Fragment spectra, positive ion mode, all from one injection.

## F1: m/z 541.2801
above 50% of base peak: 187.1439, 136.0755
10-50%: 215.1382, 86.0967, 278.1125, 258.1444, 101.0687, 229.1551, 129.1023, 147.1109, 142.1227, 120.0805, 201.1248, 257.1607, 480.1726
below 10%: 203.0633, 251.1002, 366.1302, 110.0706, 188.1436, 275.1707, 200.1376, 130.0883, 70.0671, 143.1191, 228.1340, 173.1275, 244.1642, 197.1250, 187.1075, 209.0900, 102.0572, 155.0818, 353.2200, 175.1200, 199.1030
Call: Low-mass fragments fit 142.1227 C8H16NO+, 136.0755 C8H10NO+, 86.0967 C5H12N+. Often a marker: 136.0755 (tyrosine immonium), 86.0967 (leucine or isoleucine immonium); isomers are possible. RT 168 s.

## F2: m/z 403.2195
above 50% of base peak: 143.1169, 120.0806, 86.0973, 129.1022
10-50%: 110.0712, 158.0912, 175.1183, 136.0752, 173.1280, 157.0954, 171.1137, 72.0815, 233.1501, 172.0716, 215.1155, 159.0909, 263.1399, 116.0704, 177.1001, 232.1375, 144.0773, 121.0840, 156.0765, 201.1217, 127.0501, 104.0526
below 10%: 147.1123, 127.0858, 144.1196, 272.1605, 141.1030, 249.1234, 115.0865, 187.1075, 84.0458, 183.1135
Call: Ion formula probably C17H31N4O7+. This scan alone may not settle the call. Estimated probability 0.73. RT 169 s.

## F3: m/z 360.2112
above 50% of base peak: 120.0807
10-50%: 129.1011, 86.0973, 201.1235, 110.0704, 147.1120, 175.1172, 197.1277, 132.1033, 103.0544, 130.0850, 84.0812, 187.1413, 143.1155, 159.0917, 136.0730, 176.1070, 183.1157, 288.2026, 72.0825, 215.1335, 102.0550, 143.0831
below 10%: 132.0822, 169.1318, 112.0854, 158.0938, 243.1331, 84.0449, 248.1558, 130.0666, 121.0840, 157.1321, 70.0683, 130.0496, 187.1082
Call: Main product ions: 201.1235 C9H17N2O3+, 197.1277 C10H17N2O2+, 130.0850 C6H12NO2+, 110.0704 C5H8N3+, 103.0544 C8H7+, 84.0812 C5H10N+. Ion C16H30N3O6+, likely [M+H]+ of C16H29N3O6; structure open. Estimated probability 0.76. RT 166 s.

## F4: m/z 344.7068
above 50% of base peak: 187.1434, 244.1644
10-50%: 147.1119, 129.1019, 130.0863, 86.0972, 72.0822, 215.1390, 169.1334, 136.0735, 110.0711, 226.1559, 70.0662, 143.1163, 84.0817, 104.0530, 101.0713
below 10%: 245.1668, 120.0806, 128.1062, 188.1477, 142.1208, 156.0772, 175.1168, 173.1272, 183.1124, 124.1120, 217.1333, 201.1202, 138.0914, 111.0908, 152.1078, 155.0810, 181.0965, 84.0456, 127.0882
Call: Low-mass fragments fit 130.0863 C6H12NO2+, 124.1120 C8H14N+, 101.0713 C4H9N2O+. RT 167 s.

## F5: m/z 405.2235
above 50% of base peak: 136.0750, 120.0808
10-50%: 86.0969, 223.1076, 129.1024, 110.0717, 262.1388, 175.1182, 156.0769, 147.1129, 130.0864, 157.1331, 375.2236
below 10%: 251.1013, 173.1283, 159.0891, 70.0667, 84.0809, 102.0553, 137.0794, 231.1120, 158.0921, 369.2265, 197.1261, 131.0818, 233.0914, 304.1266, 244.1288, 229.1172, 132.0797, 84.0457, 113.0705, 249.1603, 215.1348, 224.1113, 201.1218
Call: Low-mass fragments fit 173.1283 C8H17N2O2+, 130.0864 C6H12NO2+, 86.0969 C5H12N+. Often a marker: 86.0969 (leucine or isoleucine immonium); isomers are possible. RT 166 s.

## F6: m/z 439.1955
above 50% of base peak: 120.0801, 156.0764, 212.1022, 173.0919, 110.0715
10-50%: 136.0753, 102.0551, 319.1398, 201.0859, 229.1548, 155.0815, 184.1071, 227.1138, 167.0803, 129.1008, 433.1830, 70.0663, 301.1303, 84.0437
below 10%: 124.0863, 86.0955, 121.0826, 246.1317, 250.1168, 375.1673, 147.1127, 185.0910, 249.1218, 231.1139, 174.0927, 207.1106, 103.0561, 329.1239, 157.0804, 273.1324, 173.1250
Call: Low-mass fragments fit 173.0919 C7H13N2O3+, 156.0764 C6H10N3O2+, 102.0551 C4H8NO2+. RT 171 s.

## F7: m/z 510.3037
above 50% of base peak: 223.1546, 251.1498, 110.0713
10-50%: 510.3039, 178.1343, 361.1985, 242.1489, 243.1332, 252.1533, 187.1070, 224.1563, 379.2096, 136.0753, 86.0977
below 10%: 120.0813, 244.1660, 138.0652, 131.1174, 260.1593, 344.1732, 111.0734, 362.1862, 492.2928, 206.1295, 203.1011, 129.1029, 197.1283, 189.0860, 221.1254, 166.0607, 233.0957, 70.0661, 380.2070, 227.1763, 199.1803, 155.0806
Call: Assigned ions: 178.1343 C10H16N3+, 110.0713 C5H8N3+. Ion C23H40N7O6+, likely [M+H]+ of C23H39N7O6; structure open. Estimated probability 0.73. RT 171 s.

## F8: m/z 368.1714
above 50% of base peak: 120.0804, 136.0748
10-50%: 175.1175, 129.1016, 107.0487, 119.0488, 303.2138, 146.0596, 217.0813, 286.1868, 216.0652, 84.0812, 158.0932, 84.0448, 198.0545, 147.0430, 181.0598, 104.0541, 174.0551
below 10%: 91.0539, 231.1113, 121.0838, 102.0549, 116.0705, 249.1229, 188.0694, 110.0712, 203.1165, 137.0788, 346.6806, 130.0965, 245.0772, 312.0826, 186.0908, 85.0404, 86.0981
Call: Low-mass fragments fit 91.0539 C7H7+, 84.0812 C5H10N+, 84.0448 C4H6NO+. RT 174 s.

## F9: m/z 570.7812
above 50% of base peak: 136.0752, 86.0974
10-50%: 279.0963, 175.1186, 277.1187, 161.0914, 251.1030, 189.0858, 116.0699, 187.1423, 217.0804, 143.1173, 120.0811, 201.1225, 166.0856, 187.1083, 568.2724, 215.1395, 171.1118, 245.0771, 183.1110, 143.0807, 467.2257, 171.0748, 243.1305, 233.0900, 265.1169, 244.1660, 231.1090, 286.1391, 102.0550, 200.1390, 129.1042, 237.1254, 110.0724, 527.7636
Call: Low-mass fragments fit 161.0914 C6H13N2O3+, 143.0807 C6H11N2O2+, 116.0699 C5H10NO2+. RT 172 s.

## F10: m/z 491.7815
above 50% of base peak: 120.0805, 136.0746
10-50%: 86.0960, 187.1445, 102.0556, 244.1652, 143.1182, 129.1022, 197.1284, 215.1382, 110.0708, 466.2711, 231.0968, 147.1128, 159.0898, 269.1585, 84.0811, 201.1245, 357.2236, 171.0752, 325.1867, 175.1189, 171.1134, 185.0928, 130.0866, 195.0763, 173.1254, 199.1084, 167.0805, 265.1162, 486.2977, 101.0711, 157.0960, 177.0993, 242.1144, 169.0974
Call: Low-mass fragments fit 143.1182 C7H15N2O+, 102.0556 C4H8NO2+, 86.0960 C5H12N+. Often a marker: 86.0960 (leucine or isoleucine immonium); isomers are possible. RT 168 s.

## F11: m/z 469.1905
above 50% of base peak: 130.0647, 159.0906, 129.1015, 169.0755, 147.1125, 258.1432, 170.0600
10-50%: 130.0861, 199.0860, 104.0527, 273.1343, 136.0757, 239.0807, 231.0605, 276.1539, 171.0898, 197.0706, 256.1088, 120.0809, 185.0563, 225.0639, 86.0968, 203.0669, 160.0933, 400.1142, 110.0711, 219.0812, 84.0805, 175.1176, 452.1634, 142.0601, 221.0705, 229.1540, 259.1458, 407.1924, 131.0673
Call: Precursor loses NH3 to 452.1634. Low-mass fragments fit 159.0906 C10H11N2+, 130.0861 C6H12NO2+, 130.0647 C9H8N+. Often a marker: 159.0906 (tryptophan immonium), 130.0647 (indole methylene); isomers are possible. RT 168 s.

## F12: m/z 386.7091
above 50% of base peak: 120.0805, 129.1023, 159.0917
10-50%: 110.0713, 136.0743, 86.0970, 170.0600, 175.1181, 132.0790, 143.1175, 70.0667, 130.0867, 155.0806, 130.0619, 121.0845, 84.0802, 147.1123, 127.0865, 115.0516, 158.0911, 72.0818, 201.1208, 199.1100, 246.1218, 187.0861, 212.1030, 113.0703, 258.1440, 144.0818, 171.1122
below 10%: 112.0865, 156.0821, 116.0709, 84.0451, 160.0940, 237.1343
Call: Low-mass fragments fit 159.0917 C10H11N2+, 130.0867 C6H12NO2+, 86.0970 C5H12N+. Often a marker: 159.0917 (tryptophan immonium), 86.0970 (leucine or isoleucine immonium); isomers are possible. RT 171 s.

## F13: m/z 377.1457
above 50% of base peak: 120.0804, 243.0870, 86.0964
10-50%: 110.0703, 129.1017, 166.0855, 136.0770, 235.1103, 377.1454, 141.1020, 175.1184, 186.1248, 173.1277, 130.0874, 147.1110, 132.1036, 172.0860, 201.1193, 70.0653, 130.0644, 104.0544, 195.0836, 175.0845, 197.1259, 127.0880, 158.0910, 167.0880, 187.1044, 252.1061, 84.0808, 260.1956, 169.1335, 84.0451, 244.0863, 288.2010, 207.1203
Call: Assigned ions: 166.0855 C9H12NO2+, 141.1020 C7H13N2O+, 110.0703 C5H8N3+, 86.0964 C5H12N+. Tentatively Riboflavin, Cc1cc2nc3c(=O)[nH]c(=O)nc-3n(CC(O)C(O)C(O)CO)c2cc1C (C17H20N4O6, [M+H]+). Class: Pteridines and derivatives. Estimated probability 0.58. RT 169 s.
Ranked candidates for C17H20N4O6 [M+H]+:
Riboflavin, Cc1cc2nc3c(=O)[nH]c(=O)nc-3n(CC(O)C(O)C(O)CO)c2cc1C: 58%
Cc1cc2nc3[nH]c(=O)n(CC(O)C(O)C(O)CO)c(=O)c3nc2cc1C: 9%
Cc1cc2nc(-c3nnco3)c(=O)n(CC(O)C(O)C(O)CO)c2cc1C: 8%
Cc1cccc2c1nc1c(=O)n(C)c(=O)nc-1n2CC(O)C(O)C(O)CO: 6%
none of these: 19%

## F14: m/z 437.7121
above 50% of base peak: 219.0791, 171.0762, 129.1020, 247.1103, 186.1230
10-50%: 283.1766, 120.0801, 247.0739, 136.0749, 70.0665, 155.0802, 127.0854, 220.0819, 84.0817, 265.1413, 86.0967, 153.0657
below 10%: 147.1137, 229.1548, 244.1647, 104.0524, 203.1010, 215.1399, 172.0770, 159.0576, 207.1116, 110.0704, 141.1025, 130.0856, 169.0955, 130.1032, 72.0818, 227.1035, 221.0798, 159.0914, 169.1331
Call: Low-mass fragments fit 171.0762 C7H11N2O3+, 153.0657 C7H9N2O2+, 86.0967 C5H12N+. RT 174 s.

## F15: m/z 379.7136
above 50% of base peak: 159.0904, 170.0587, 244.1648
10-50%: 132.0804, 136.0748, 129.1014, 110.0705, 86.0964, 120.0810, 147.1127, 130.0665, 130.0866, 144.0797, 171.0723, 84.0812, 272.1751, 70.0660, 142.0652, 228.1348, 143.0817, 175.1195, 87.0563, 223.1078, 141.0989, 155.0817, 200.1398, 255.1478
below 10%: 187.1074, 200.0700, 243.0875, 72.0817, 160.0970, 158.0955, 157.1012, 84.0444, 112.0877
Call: Low-mass fragments fit 132.0804 C9H10N+, 110.0705 C5H8N3+, 86.0964 C5H12N+. Often a marker: 110.0705 (histidine immonium), 86.0964 (leucine or isoleucine immonium); isomers are possible. RT 166 s.

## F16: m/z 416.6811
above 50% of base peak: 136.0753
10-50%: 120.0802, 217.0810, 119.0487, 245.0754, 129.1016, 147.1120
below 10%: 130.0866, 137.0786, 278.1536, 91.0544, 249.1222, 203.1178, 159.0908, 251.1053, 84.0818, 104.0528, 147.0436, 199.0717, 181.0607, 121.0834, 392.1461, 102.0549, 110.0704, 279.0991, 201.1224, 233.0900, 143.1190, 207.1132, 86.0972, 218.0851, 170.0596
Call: Low-mass fragments fit 130.0866 C6H12NO2+, 91.0544 C7H7+. RT 170 s.

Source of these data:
Organism: Mus musculus
Instrument: impact
Study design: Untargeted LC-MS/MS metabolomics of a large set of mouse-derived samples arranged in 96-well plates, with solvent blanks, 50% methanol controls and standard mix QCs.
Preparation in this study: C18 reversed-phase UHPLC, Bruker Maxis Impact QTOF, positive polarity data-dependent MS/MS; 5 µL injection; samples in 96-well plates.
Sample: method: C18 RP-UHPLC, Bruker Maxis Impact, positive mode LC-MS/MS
